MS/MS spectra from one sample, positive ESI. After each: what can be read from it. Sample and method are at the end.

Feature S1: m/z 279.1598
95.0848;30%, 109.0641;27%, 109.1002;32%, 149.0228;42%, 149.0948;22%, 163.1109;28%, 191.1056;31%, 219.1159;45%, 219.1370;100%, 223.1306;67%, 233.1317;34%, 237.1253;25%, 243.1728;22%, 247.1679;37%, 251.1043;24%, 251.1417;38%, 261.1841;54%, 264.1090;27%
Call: Best ion formula, uncertain: C16H23O4+. Elutes at 554 s.

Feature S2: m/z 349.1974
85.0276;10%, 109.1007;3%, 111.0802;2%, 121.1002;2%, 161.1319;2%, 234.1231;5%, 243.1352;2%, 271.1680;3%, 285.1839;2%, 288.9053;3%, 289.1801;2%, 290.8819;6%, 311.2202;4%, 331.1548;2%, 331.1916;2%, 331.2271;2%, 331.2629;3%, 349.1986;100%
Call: Best ion formula, uncertain: C18H30NaO5+. Another ion of the same compound would help confirm this. Elutes at 566 s.

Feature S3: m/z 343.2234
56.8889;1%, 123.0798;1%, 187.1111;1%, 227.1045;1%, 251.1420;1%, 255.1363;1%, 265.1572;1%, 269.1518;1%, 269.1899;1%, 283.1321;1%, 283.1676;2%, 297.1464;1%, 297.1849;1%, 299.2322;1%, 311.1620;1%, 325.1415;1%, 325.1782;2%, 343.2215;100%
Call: Losses from the precursor: CO2 to 299.2322. By mass alone: 123.0798 C8H11O+. Elutes at 561 s.

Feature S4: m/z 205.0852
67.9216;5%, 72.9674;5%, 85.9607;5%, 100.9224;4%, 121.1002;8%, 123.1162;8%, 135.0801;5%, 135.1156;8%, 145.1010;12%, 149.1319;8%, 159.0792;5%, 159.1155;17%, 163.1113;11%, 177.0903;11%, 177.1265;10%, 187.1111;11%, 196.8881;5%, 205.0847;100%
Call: Best ion formula, uncertain: C12H13O3+. Possibly formed in the source. Elutes at 585 s.

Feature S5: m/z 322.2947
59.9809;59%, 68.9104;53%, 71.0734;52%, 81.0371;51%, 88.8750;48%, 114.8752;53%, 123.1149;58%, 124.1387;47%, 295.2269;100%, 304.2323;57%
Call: Best ion formula, uncertain: C17H40NO4+. A better scan would help confirm this. Elutes at 596 s.

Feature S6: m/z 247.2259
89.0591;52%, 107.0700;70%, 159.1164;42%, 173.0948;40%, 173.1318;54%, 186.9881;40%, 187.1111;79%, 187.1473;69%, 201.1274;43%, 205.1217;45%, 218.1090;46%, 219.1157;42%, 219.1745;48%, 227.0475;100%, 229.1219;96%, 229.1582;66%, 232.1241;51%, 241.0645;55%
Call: Ion formula C14H31O3+; adduct and structure open. A better scan would help confirm this. Elutes at 572 s.

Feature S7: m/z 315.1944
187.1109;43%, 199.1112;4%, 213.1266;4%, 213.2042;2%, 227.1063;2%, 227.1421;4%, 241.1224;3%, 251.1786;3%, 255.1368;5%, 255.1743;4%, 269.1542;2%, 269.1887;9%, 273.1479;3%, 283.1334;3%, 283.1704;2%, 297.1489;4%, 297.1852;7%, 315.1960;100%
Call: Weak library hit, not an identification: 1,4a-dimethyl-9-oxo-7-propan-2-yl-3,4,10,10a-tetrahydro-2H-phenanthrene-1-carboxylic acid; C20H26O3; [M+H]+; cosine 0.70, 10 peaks. Tentative formulas, best first: C20H27O3+ 0.94. Losses from the precursor: CH2O2 to 269.1887. Elutes at 556 s.

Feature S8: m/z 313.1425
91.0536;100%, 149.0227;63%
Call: Likely Benzyl butyl phthalate, CCCCOC(=O)c1ccccc1C(=O)OCc1ccccc1 or a close isomer (C19H20O4, [M+H]+). Class: Benzene and substituted derivatives. Elutes at 585 s.
Possible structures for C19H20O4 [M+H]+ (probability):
Benzyl butyl phthalate, CCCCOC(=O)c1ccccc1C(=O)OCc1ccccc1, p=0.81
something else, p=0.19

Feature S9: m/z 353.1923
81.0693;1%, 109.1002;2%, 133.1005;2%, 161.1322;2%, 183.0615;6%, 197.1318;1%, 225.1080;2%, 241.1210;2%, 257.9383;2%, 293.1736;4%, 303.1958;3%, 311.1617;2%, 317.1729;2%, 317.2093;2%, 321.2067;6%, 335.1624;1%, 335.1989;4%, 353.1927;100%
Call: Main product ions: 293.1736 C17H25O4+, 183.0615 C7H12NaO4+. Best ion formula, uncertain: C17H30NaO6+. Elutes at 556 s.

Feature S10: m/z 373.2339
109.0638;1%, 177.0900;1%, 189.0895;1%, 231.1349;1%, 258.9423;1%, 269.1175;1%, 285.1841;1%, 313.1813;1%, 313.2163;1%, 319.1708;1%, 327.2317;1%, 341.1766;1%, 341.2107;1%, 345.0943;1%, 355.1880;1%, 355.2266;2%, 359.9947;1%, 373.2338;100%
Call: Fragment formulas: 285.1841 C19H25O2+, 231.1349 C13H20NaO2+, 189.0895 C12H13O2+, 177.0900 C11H13O2+, 109.0638 C7H9O+. C21H34NaO4+; most likely C21H34O4 as [M+Na]+. No structure assigned. Elutes at 585 s.

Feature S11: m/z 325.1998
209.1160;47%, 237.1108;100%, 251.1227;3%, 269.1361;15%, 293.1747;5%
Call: C18H29O5+; most likely C18H28O5 as [M+H]+. No structure assigned. A better scan would help confirm this. Elutes at 552 s.

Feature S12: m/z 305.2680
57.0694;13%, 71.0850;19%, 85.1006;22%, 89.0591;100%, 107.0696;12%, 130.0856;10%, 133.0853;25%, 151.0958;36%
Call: Fragments: 151.0958 C6H15O4+, 85.1006 C6H13+, 71.0850 C5H11+. Likely 2-[2-(2-undecoxyethoxy)ethoxy]ethanol, CCCCCCCCCCCOCCOCCOCCO or a close isomer (C17H36O4, [M+H]+). Elutes at 595 s.
Possible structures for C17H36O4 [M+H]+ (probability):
2-[2-(2-undecoxyethoxy)ethoxy]ethanol, CCCCCCCCCCCOCCOCCOCCO, p=0.71
2-[2-[2-(2-methyldecoxy)ethoxy]ethoxy]ethanol, CCCCCCCCC(C)COCCOCCOCCO, p=0.04
something else, p=0.25

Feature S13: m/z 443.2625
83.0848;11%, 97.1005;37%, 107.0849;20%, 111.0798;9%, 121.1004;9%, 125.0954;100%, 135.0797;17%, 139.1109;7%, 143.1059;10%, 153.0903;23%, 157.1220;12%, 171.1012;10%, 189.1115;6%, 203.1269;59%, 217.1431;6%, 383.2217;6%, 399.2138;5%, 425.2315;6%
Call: C23H39O8+; most likely C23H38O8 as [M+H]+. No structure assigned. Elutes at 549 s.

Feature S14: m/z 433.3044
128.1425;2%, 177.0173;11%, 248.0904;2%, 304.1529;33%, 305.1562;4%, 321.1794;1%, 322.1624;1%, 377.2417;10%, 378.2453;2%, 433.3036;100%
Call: Fragment formulas: 377.2417 C21H33N2O4+, 304.1529 C17H22NO4+, 248.0904 C13H14NO4+, 177.0173 C9H5O4+. C25H41N2O4+; most likely C25H40N2O4 as [M+H]+. No structure assigned. Class: Benzene and substituted derivatives. Elutes at 562 s.
Possible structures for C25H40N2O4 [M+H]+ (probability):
CCCCN(CCCC)C(=O)c1cc(C(=O)O)cc(C(=O)N(CCCC)CCCC)c1 (in silico), p=0.16
something else, p=0.84

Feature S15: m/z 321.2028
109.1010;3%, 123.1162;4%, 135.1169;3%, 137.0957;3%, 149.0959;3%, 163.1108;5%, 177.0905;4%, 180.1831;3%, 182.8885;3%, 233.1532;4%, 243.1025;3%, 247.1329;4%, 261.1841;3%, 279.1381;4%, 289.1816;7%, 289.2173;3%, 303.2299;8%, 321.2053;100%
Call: Losses from the precursor: C2H8NO4P to 180.1831. By mass alone: 137.0957 C9H13O+, 123.1162 C9H15+, 109.1010 C8H13+. Elutes at 584 s.

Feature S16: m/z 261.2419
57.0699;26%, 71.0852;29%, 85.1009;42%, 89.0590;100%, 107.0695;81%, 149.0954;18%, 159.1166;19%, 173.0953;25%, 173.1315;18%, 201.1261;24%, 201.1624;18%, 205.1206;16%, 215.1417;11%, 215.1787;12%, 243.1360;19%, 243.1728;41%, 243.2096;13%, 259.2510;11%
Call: Ion formula C15H33O3+; adduct and structure open. A better scan would help confirm this. Elutes at 597 s.

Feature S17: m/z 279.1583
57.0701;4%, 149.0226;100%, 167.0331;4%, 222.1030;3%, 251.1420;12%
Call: Tentatively Dibutyl phthalate, CCCCOC(=O)c1ccccc1C(=O)OCCCC or a related isomer (C16H22O4, [M+H]+). Class: Benzene and substituted derivatives. Elutes at 588 s.
Possible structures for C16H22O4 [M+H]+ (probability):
Dibutyl phthalate, CCCCOC(=O)c1ccccc1C(=O)OCCCC, p=0.50
Diisobutyl phthalate, CC(C)COC(=O)c1ccccc1C(=O)OCC(C)C, p=0.17
something else, p=0.33

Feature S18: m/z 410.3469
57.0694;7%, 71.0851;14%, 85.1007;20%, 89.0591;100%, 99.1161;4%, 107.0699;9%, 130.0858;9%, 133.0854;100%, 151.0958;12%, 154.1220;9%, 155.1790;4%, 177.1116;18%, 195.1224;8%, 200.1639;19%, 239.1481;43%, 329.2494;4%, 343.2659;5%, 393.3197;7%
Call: Assigned ions: 239.1481 C10H23O6+, 85.1007 C6H13+. Tentatively 2-[2-[2-[2-(2-undecoxyethoxy)ethoxy]ethoxy]ethoxy]ethanol, CCCCCCCCCCCOCCOCCOCCOCCOCCO or a related isomer (C21H44O6, [M+NH4]+). Class: Organooxygen compounds. Elutes at 594 s.
Possible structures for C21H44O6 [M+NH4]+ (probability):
2-[2-[2-[2-(2-undecoxyethoxy)ethoxy]ethoxy]ethoxy]ethanol, CCCCCCCCCCCOCCOCCOCCOCCOCCO, p=0.64
CC(C)CCCCCCCCOCCOCCOCCOCCOCCO, p=0.05
something else, p=0.31

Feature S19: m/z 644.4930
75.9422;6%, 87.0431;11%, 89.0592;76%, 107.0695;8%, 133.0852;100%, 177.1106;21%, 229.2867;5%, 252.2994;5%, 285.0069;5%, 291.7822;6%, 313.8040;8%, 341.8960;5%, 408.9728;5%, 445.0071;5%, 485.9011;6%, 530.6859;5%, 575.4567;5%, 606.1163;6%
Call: Tentatively CCCCCCCCCCCCOCCOCCOCCOCCOCCOCCOCCOCCOCCOCCO or a related isomer (C32H66O11, [M+NH4]+). Class: Organooxygen compounds. A better scan would help confirm this. Elutes at 603 s.
Possible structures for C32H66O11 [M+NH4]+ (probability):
CCCCCCCCCCCCOCCOCCOCCOCCOCCOCCOCCOCCOCCOCCO, p=0.53
CCCCCCCCCCCCC(O)COCCOCCOCCOCCOCCOCCOCCOCCOCCO, p=0.03
something else, p=0.44

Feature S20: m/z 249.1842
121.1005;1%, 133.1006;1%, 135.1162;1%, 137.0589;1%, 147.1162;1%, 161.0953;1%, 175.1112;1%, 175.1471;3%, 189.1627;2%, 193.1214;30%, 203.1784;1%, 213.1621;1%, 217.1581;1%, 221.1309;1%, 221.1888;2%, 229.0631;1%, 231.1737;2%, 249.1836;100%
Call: Best ion formula, uncertain: C16H25O2+. A better scan would help confirm this. Elutes at 570 s.

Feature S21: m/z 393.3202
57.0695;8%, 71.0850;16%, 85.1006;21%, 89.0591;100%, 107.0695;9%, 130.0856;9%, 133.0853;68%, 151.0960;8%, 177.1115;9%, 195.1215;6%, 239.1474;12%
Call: Main product ions: 239.1474 C10H23O6+, 85.1006 C6H13+, 71.0850 C5H11+. Tentatively 2-[2-[2-[2-(2-undecoxyethoxy)ethoxy]ethoxy]ethoxy]ethanol, CCCCCCCCCCCOCCOCCOCCOCCOCCO or a related isomer (C21H44O6, [M+H]+). Elutes at 595 s.
Possible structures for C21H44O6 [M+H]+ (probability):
2-[2-[2-[2-(2-undecoxyethoxy)ethoxy]ethoxy]ethoxy]ethanol, CCCCCCCCCCCOCCOCCOCCOCCOCCO, p=0.70
something else, p=0.30

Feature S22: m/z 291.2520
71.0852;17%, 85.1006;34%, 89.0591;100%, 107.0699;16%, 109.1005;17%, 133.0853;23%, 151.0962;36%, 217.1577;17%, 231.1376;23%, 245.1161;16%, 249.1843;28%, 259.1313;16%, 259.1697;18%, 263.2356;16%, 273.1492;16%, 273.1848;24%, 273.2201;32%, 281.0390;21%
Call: Best ion formula, uncertain: C16H35O4+. Elutes at 573 s.

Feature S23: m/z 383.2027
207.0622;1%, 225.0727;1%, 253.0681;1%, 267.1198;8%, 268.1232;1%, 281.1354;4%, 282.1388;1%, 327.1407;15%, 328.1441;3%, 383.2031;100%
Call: Likely Tributyl citrate, CCCCOC(=O)CC(O)(CC(=O)OCCCC)C(=O)OCCCC (C18H32O7, [M+Na]+). Class: Carboxylic acids and derivatives. Elutes at 587 s.
Possible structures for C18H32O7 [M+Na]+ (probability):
Tributyl citrate, CCCCOC(=O)CC(O)(CC(=O)OCCCC)C(=O)OCCCC, p=0.86
tris(2-methylpropyl) 2-hydroxypropane-1,2,3-tricarboxylate, CC(C)COC(=O)CC(O)(CC(=O)OCC(C)C)C(=O)OCC(C)C, p=0.06
something else, p=0.08

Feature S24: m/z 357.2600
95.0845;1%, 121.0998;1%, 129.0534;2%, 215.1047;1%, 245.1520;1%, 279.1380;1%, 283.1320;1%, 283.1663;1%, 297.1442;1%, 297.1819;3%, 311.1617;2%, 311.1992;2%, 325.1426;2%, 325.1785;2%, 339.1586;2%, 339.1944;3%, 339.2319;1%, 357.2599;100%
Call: Ion formula C18H38NaO5+; adduct and structure open. Another ion of the same compound would help confirm this. Elutes at 565 s.

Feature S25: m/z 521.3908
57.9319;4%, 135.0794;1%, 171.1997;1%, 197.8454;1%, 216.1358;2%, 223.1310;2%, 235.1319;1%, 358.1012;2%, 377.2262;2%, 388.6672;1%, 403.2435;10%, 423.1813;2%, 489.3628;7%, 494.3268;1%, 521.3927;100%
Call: Losses from the precursor: CH4O to 489.3628. By mass alone: 135.0794 C9H11O+. Elutes at 580 s.

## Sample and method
Source given for the study: environmental samples
MS platform: Q Exactive
Setting: GOSHIP cruise, Pacific, deep water (>500 m)
Material: deep seawater dissolved organic matter
Study: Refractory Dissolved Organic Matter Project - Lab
Keywords: dissolved organic matter
